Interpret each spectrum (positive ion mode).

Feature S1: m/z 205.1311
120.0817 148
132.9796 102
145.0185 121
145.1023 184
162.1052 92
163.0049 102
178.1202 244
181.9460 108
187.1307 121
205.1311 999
Ion formula probably C10H18N2NaO+. This scan alone may not settle the call. Retention 203 s.

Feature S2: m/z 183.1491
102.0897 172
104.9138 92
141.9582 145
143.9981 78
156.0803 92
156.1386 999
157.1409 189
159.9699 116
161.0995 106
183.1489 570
Likely formula C10H18N2O ([M+H]+, ion C10H19N2O+). This scan alone may not settle the call. Retention 204 s.

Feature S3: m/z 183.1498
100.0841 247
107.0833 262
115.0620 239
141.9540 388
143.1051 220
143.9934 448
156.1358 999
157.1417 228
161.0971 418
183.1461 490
The ion is C10H19N2O+. This scan alone may not settle the call. Some main peaks are unassigned, so the spectrum may be mixed. Retention 207 s.

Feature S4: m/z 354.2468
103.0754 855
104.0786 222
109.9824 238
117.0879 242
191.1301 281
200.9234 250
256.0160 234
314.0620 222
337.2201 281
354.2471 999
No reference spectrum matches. Tentative formulas, best first: C20H36NO2S+ (52% of fragment height); C16H36NO7+ (43% of fragment height). Mass differences fit NH3 to 337.2201. Retention 211 s.

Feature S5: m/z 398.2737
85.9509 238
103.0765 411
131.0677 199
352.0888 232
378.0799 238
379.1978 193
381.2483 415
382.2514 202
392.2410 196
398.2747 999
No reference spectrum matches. Formula: undetermined. Mass differences fit NH3 to 381.2483. Low-mass fragments fit 103.0765 C5H11O2+. Retention 214 s.

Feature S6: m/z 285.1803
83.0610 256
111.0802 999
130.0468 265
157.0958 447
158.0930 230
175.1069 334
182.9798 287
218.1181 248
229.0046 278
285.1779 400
Likely formula C14H24N2O4 ([M+H]+, ion C14H25N2O4+). Class: Carboxylic acids and derivatives. This scan alone may not settle the call. Retention 219 s.

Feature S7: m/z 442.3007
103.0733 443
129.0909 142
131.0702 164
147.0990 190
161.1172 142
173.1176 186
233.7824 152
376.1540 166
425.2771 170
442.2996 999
Ion formula probably C20H44NO9+. The call may need more than this one scan. Some main peaks are unassigned, so the spectrum may be mixed. Retention 222 s.

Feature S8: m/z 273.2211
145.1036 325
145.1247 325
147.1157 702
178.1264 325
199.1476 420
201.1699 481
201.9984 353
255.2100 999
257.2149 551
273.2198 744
Ion formula probably C19H29O+. Some main peaks are unassigned, so the spectrum may be mixed. Retention 231 s.

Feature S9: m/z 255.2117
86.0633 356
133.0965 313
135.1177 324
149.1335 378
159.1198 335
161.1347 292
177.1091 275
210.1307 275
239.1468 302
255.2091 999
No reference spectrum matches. Formula: undetermined. Low-mass fragments fit 149.1335 C11H17+, 135.1177 C10H15+. Retention 231 s.

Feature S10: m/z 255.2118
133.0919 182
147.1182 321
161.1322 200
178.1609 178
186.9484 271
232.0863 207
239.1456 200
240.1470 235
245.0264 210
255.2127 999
Ion formula probably C19H27+. This ion alone may not settle the call. Some main peaks are unassigned, so the spectrum may be mixed. Retention 234 s.

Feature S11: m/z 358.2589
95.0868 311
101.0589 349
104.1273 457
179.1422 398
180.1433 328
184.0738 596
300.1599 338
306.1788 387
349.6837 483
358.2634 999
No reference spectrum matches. Formula: undetermined. Low-mass fragments fit 95.0868 C7H11+. Retention 239 s.

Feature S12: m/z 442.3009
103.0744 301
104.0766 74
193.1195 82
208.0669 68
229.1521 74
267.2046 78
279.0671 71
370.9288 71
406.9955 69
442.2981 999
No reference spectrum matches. Formula: undetermined. Retention 240 s.

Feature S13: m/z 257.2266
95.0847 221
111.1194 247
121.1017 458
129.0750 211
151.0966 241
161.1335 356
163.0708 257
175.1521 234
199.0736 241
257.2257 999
Ion formula probably C19H29+. Some main peaks are unassigned, so the spectrum may be mixed. Retention 243 s.

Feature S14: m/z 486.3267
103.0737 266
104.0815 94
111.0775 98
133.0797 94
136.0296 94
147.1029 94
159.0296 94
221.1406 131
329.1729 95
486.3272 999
Ion formula probably C22H48NO10+. The call may need more than this one scan. Retention 245 s.

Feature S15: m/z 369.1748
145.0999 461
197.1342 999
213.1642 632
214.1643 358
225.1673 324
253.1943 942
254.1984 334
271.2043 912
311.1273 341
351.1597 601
Likely formula C19H28O5S ([M+H]+, ion C19H29O5S+). Some main peaks are unassigned, so the spectrum may be mixed. Retention 245 s.

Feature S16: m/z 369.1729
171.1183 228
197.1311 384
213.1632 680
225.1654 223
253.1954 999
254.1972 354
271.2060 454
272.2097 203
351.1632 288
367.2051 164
Assigned ions: 271.2060 C19H27O+, 213.1632 C16H21+, 197.1311 C15H17+. Likely formula C19H28O5S ([M+H]+, ion C19H29O5S+). Retention 246 s.

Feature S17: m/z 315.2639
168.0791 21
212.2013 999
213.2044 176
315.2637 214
The ion is C17H35N2O3+. This scan alone may not settle the call. Retention 249 s.
Candidates for C17H34N2O3 [M+H]+, with the chance of each: 2-[3-(decanoylamino)propyl-dimethylazaniumyl]acetate, CCCCCCCCCC(=O)NCCC[N+](C)(C)CC(=O)[O-] 0.48 | not listed 0.52

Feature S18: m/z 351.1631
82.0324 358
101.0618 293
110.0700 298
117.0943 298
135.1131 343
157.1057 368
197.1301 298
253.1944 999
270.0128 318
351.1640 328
Ion formula probably C19H27O4S+. Some main peaks are unassigned, so the spectrum may be mixed. Retention 249 s.

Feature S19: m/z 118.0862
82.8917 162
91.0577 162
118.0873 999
Ion formula probably C5H12NO2+. This scan alone may not settle the call. Retention 249 s.

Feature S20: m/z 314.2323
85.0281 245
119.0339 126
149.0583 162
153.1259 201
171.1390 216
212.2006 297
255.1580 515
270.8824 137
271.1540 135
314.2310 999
Fragments: 255.1580 C14H23O4+, 212.2006 C13H26NO+, 85.0281 C4H5O2+. Ion formula probably C17H32NO4+. Class: Fatty Acyls. Retention 253 s.

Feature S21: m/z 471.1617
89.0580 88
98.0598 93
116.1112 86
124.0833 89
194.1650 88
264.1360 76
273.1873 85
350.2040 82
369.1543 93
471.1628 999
Ion formula probably C20H32KO10+. This ion alone may not settle the call. Retention 254 s.

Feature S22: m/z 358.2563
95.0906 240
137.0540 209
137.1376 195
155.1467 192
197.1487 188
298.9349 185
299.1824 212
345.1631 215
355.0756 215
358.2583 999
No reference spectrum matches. Formula: undetermined. Mass differences fit C3H9N to 299.1824. Retention 255 s.

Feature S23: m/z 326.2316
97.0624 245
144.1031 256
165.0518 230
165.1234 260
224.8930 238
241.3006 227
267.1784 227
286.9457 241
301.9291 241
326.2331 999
Ion formula probably C18H32NO4+. Some main peaks are unassigned, so the spectrum may be mixed. Retention 255 s.

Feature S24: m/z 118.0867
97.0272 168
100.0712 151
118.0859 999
The ion is C5H12NO2+. Retention 256 s.

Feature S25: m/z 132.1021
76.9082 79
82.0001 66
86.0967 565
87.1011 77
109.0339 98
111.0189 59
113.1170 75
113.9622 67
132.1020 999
Likely formula C6H13NO2 ([M+H]+, ion C6H14NO2+). Class: Carboxylic acids and derivatives. This scan alone may not settle the call. Retention 257 s.
Candidates for C6H13NO2 [M+H]+, with the chance of each: Isoleucine, CCC(C)C(N)C(=O)O 0.19 | Leucine, CC(C)CC(N)C(=O)O 0.05 | not listed 0.76

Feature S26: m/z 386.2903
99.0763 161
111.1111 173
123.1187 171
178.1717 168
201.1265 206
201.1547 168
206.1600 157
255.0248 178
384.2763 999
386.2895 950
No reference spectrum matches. Tentative formulas, best first: C21H40NO5+ (44% of fragment height). Retention 257 s.

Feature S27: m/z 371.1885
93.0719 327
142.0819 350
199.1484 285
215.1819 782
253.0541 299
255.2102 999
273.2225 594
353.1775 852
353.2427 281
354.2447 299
Assigned ions: 353.1775 C19H29O4S+, 215.1819 C13H27S+. Ion formula probably C19H31O5S+. Some main peaks are unassigned, so the spectrum may be mixed. Retention 260 s.

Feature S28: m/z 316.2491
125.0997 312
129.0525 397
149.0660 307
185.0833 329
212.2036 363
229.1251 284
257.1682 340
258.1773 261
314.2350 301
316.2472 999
Ion formula probably C17H34NO4+. This scan alone may not settle the call. Some main peaks are unassigned, so the spectrum may be mixed. Retention 261 s.

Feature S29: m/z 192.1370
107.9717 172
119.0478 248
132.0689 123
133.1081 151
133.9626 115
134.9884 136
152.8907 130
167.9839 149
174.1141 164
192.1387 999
The ion is C12H18NO+. This scan alone may not settle the call. Retention 262 s.

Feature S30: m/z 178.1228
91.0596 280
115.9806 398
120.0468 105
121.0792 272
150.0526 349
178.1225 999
Ion formula probably C11H16NO+. Retention 264 s.

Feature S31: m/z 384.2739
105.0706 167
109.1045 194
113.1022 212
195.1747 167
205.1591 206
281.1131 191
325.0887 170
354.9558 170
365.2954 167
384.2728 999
Ion formula probably C21H38NO5+. This scan alone may not settle the call. Some main peaks are unassigned, so the spectrum may be mixed. Retention 264 s.

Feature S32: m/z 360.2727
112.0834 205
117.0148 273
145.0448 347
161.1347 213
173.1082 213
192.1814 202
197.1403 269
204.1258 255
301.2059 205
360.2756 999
Ion formula probably C19H38NO5+. This scan alone may not settle the call. Some main peaks are unassigned, so the spectrum may be mixed. Retention 267 s.

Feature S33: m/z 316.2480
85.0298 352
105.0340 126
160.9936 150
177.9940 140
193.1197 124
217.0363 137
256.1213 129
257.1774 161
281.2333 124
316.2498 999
Ion formula probably C17H34NO4+. Retention 269 s.

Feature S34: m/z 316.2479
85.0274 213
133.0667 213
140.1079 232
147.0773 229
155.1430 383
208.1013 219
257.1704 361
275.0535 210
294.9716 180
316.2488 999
Assigned ions: 155.1430 C10H19O+, 140.1079 C8H14NO+, 85.0274 C4H5O2+. Ion formula probably C17H34NO4+. Some main peaks are unassigned, so the spectrum may be mixed. Retention 272 s.

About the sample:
Organism or sample type: Homo sapiens
Acquired on: maXis
Treatment: common beauty products applied
Time: week 4
Material: skin swab, Armpit
Method: C18 positive ESI, maXis Q-TOF
Clinical group: healthy
Project: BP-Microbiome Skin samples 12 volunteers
